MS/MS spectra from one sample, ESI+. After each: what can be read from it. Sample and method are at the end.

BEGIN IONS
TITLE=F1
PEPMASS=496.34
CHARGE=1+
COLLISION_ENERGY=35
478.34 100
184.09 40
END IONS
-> Best ion formula, uncertain: C24H51NO7P+. This scan alone may not settle the call. RT 43.0 min.

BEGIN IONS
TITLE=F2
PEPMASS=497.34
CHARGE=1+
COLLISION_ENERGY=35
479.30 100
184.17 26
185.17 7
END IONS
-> Best ion formula, uncertain: C24H51NO7P+. What was isolated is the M+1 isotope of that ion. RT 43.0 min.

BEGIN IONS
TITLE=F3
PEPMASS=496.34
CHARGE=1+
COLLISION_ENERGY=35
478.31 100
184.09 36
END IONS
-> Best ion formula, uncertain: C24H51NO7P+. This scan alone may not settle the call. RT 43.0 min.

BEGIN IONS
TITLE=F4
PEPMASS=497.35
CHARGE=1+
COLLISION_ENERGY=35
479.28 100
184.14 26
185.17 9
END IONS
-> Best ion formula, uncertain: C24H51NO7P+. What was isolated is the M+1 isotope of that ion. RT 43.0 min.

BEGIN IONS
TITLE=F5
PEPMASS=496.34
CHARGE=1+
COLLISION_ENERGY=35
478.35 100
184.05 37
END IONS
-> Best ion formula, uncertain: C24H51NO7P+. This scan alone may not settle the call. RT 43.0 min.

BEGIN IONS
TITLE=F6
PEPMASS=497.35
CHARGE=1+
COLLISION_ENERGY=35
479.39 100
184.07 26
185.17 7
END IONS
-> Best ion formula, uncertain: C24H51NO7P+. What was isolated is the M+1 isotope of that ion. RT 43.0 min.

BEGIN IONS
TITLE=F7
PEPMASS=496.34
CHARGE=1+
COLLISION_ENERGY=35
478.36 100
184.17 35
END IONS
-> Best ion formula, uncertain: C24H51NO7P+. This scan alone may not settle the call. RT 43.0 min.

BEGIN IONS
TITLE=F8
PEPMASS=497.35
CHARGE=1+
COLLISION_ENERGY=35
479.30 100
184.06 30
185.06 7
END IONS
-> Best ion formula, uncertain: C24H51NO7P+. What was isolated is the M+1 isotope of that ion. RT 43.0 min.

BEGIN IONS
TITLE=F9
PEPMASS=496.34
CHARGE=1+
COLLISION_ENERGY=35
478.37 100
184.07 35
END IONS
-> Ion formula C24H51NO7P+; adduct and structure open. This scan alone may not settle the call. RT 43.1 min.

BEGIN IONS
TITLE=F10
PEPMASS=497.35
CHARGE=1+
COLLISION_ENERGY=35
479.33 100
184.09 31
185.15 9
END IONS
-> Best ion formula, uncertain: C24H51NO7P+. What was isolated is the M+1 isotope of that ion. RT 43.1 min.

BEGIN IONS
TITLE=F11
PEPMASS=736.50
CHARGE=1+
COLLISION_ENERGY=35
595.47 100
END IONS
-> Best ion formula, uncertain: C41H71NO8P+. RT 44.2 min.

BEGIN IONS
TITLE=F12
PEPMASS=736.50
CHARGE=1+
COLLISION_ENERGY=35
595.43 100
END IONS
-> Best ion formula, uncertain: C41H71NO8P+. This scan alone may not settle the call. RT 44.3 min.

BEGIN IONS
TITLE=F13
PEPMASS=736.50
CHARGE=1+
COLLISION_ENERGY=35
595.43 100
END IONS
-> Best ion formula, uncertain: C41H71NO8P+. This scan alone may not settle the call. RT 44.3 min.

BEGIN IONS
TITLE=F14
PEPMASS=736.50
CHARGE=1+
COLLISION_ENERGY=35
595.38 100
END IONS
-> Best ion formula, uncertain: C41H71NO8P+. This scan alone may not settle the call. RT 44.3 min.

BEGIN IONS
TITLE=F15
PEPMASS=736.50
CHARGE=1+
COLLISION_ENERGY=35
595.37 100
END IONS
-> Best ion formula, uncertain: C41H71NO8P+. This scan alone may not settle the call. RT 44.4 min.

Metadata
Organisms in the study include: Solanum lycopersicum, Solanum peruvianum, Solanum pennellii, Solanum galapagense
MS platform: LTQ-FT (Thermo Fisher Scientific)
Sample metadata: tissue: fruit; organism: Solanum lycopersicum; cultivar: Micro-Tom
Dataset: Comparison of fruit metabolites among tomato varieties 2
